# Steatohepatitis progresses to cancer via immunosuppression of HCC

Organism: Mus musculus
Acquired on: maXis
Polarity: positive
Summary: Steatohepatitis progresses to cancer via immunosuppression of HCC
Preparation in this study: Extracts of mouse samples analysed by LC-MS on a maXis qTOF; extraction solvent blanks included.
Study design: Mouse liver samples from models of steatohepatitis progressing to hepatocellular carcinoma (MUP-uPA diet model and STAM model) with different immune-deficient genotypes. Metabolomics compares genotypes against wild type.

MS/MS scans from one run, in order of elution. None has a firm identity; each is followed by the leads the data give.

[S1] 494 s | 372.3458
83.0856: 7.3 <C6H11+>
88.0794: 6.4
125.1307: 4.3 <C9H17+>
169.0758: 4.3
169.1091: 4.2
197.1275: 4.2
239.1399: 4.7
280.2945: 8.4
284.2947: 5.3 <C18H38NO+ loss of C4H8O2>
292.3005: 6.0 <C20H38N+ loss of C2H8O3>
298.3079: 7.8 <C19H40NO+ loss of C3H6O2>
310.3088: 8.2 <C20H40NO+ loss of C2H6O2>
311.3119: 9.8
328.3190: 36.6 <C20H42NO2+ loss of C2H4O>
329.3231: 5.2
370.3115: 4.8
370.3499: 7.1
372.3458: 100.0 <precursor>
Annotation: Best ion formula, uncertain: C22H46NO3+.

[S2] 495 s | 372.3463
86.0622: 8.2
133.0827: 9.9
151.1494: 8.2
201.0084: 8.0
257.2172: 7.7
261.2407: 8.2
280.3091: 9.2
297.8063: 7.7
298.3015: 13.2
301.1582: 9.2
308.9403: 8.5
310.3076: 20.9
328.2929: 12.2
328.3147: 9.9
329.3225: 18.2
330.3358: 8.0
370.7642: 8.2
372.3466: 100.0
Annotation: Ion formula C22H46NO3+; adduct and structure open.

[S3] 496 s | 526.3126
88.0400: 12.0 <C3H6NO2+>
106.0492: 10.8 <C3H8NO3+>
155.0098: 7.2 <C3H8O5P+>
173.0206: 8.9 <C3H10O6P+>
184.0720: 63.4 <C5H15NO4P+>
185.0753: 3.8
260.0502: 4.6 <C6H15NO8P+>
341.3033: 100.0 <C21H41O3+>
342.3062: 19.7
354.2979: 9.4 <C21H40NO3+>
421.2678: 23.7 <C21H42O6P+>
422.2723: 5.1
506.3507: 3.6
508.3026: 20.0 <C24H47NO8P+ loss of H2O>
509.3097: 4.4
524.3229: 4.2
524.3697: 25.2
526.3140: 26.3 <precursor>
Annotation: Tentatively the lipid LPS 18:0 (C24H48NO9P, [M+H]+).

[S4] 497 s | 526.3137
88.0392: 9.3 <C3H6NO2+>
98.9833: 3.3
104.1069: 3.9
106.0503: 11.0 <C3H8NO3+>
155.0092: 14.3 <C3H8O5P+>
184.0721: 77.5 <C5H15NO4P+>
185.0742: 3.7
260.0486: 4.7
308.2909: 3.9
341.3019: 100.0 <C21H41O3+>
342.3068: 15.4
343.3145: 4.6
354.2979: 13.0 <C21H40NO3+>
421.2706: 13.4 <C21H42O6P+>
508.3022: 11.4 <C24H47NO8P+ loss of H2O>
509.3055: 3.3
524.3721: 35.5
526.3159: 31.3 <precursor>
Annotation: Tentatively the lipid LPS 18:0 (C24H48NO9P, [M+H]+).

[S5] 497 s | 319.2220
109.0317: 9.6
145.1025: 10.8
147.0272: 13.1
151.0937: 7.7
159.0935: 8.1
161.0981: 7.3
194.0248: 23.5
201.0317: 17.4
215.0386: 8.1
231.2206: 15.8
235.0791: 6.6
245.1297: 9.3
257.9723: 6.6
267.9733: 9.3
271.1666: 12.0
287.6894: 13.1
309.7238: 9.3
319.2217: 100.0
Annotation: Best ion formula, uncertain: C18H32NaO3+. This ion alone may not settle the call.

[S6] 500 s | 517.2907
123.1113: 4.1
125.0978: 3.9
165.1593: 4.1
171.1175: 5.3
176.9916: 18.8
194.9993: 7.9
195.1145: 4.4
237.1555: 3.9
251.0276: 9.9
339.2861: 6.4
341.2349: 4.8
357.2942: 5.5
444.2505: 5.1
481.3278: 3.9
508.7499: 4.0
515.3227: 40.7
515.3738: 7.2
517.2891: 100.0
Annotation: Best ion formula, uncertain: C24H47NaO8P+. A better scan would help confirm this.

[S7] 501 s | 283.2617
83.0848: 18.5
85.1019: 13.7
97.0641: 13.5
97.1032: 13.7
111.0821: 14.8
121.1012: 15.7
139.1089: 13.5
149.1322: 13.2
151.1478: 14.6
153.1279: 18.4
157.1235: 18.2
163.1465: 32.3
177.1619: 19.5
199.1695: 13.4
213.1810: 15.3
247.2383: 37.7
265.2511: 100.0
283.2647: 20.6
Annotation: Ion formula C18H35O2+; adduct and structure open.

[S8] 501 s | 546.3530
86.0947: 8.9
104.1068: 37.4 <C5H14NO+>
105.1181: 4.6
128.1096: 4.6
146.9814: 9.2 <C2H5NaO4P+>
217.1873: 4.1
315.2667: 3.8
323.2513: 4.1
341.3051: 8.5 <C21H41O3+>
371.6718: 4.1
396.7797: 4.9
487.2807: 73.2 <C23H45NaO7P+ loss of C3H9N>
488.2854: 13.8
524.3649: 4.6
543.3411: 28.6
544.3017: 4.5
544.3644: 8.1
546.3530: 100.0 <precursor>
Annotation: Tentatively the lipid LPC 18:0 (C26H54NO7P, [M+Na]+).

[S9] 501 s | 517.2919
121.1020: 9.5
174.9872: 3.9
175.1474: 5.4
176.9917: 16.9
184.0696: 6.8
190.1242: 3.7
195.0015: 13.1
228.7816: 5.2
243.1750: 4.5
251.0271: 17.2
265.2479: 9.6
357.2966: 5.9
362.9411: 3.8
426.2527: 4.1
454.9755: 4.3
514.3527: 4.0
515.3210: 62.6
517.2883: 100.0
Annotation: Best ion formula, uncertain: C24H47NaO8P+. A better scan would help confirm this.

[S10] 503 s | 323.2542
81.0723: 12.3
83.0815: 9.0
97.1018: 11.8 <C7H13+>
125.0951: 7.1 <C8H13O+>
125.1322: 6.2 <C9H17+>
153.1248: 9.9 <C8H18NaO+>
163.1450: 11.1
167.1427: 11.8 <C11H19O+>
181.1562: 6.3 <C10H22NaO+>
185.1572: 6.2
209.1901: 6.7 <C14H25O+>
247.2401: 13.3
248.2427: 7.7
265.2497: 45.9
283.2618: 95.5 <C18H35O2+ loss of HNaO>
284.2627: 13.3
321.2311: 9.8
323.2524: 100.0 <precursor>
Annotation: Best ion formula, uncertain: C18H36NaO3+.

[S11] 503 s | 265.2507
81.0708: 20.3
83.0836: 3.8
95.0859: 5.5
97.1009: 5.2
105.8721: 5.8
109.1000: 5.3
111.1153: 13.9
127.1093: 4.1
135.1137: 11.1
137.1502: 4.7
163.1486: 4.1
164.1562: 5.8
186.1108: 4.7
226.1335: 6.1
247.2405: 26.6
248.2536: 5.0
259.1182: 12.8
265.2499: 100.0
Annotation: Likely formula C18H34O2 ([M+H-H2O]+, ion C18H33O+).

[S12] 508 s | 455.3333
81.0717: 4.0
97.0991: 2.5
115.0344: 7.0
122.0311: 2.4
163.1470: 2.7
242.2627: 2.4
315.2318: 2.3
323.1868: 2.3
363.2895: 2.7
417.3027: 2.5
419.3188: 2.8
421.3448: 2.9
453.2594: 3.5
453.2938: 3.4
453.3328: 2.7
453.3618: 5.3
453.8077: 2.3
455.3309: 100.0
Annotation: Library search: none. No formula scored well. Neutral losses: H2S to 421.3448. Fragments with one fitting formula: 163.1470 C12H19+.

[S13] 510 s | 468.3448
75.0462: 5.4
98.9853: 3.9
149.0944: 12.5 <C10H13O+>
155.0077: 10.2
175.1515: 3.6
294.3156: 31.1 <C20H40N+>
295.3209: 5.0
312.3262: 8.1 <C20H42NO+>
327.2429: 5.4
327.3250: 5.4 <C21H43O2+>
392.3026: 3.9
425.3012: 28.0 <C21H46O6P+ loss of C2H5N>
426.2840: 4.1
449.3274: 4.1
450.3339: 18.2 <C23H49NO5P+ loss of H2O>
451.3539: 3.5
466.3291: 55.5
468.3444: 100.0 <precursor>
Annotation: Ion formula C23H51NO6P+; adduct and structure open.

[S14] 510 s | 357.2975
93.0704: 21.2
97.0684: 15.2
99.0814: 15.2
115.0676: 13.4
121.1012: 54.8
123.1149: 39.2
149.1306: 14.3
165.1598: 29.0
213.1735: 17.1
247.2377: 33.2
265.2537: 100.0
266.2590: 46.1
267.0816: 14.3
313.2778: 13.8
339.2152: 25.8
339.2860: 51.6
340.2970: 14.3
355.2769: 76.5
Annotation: Ion formula C21H41O4+; adduct and structure open. Much of the strong signal is not assigned to this ion.

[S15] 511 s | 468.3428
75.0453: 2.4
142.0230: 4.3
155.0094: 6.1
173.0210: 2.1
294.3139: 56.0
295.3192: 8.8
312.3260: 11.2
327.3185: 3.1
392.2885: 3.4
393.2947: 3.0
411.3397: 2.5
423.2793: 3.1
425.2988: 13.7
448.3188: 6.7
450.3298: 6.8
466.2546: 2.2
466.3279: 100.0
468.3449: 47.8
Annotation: Ion formula C23H51NO6P+; adduct and structure open.

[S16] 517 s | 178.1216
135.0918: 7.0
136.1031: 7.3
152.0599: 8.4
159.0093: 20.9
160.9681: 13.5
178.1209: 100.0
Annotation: Best ion formula, uncertain: C11H16NO+. A better scan would help confirm this.

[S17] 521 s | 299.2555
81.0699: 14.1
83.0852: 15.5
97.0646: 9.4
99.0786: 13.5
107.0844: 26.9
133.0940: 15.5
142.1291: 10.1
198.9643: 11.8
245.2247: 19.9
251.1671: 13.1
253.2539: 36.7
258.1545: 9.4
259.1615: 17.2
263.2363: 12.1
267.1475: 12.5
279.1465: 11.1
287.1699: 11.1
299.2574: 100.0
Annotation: Best ion formula, uncertain: C18H35O3+.

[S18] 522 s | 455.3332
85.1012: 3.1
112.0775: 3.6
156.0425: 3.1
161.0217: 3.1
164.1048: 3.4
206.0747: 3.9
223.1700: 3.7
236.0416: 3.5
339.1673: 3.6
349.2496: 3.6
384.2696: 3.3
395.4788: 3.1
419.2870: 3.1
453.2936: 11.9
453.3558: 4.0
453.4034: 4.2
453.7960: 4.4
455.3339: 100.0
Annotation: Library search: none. No formula scored well. Fragments with one fitting formula: 85.1012 C6H13+.

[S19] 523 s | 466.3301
147.0826: 4.2
155.0114: 7.2
185.1325: 4.3 <C14H17+>
189.1221: 4.3
223.1676: 6.5 <C14H23O2+>
270.0905: 4.7
294.3145: 42.2 <C20H40N+>
295.3151: 5.6
312.3260: 8.9 <C20H42NO+>
392.2895: 6.5 <C20H43NO4P+ loss of C3H6O2>
423.2882: 6.5
429.3300: 5.9
445.3263: 7.4
447.3397: 8.6
448.3140: 5.0 <C23H47NO5P+ loss of H2O>
449.3790: 4.5
464.3404: 4.5
466.3254: 100.0 <precursor>
Annotation: Best ion formula, uncertain: C23H49NO6P+.

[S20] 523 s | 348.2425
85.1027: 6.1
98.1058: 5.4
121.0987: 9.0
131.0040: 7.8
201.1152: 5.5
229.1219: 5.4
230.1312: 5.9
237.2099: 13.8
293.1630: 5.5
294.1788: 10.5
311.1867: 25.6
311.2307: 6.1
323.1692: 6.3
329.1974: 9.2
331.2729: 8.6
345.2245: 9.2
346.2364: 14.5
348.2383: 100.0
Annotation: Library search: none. No formula scored well.

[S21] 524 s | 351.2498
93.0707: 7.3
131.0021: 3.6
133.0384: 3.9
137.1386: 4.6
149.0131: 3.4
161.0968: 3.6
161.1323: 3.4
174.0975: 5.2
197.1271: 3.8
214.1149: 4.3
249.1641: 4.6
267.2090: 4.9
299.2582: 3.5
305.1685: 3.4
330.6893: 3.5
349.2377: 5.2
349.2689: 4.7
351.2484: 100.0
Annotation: Ion formula C19H36NaO4+; adduct and structure open. This ion alone may not settle the call.

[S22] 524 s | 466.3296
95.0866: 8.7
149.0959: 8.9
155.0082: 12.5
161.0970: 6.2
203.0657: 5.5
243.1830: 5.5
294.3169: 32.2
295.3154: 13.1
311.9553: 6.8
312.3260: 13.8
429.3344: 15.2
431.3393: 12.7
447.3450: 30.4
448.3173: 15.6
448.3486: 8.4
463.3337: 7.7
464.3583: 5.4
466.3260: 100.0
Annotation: Ion formula C23H49NO6P+; adduct and structure open. A better scan would help confirm this.

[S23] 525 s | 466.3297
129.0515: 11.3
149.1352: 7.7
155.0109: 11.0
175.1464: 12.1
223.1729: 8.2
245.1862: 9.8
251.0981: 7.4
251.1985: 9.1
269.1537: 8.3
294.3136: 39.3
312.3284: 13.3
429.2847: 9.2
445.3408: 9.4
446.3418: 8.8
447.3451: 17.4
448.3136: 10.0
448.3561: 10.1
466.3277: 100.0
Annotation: Ion formula C23H49NO6P+; adduct and structure open. A better scan would help confirm this.

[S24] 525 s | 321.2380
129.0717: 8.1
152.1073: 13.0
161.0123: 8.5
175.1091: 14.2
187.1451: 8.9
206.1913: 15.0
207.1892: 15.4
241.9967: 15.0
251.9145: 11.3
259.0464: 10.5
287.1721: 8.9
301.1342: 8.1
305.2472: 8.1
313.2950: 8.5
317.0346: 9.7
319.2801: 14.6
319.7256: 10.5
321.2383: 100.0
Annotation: Ion formula C18H34NaO3+; adduct and structure open. This ion alone may not settle the call.

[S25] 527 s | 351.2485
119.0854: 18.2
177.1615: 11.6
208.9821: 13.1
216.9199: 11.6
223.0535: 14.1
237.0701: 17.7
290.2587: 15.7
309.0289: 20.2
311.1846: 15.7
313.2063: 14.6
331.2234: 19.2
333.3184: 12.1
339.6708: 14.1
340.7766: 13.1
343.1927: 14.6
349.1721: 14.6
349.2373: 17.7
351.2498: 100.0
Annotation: Ion formula C19H36NaO4+; adduct and structure open. This ion alone may not settle the call.
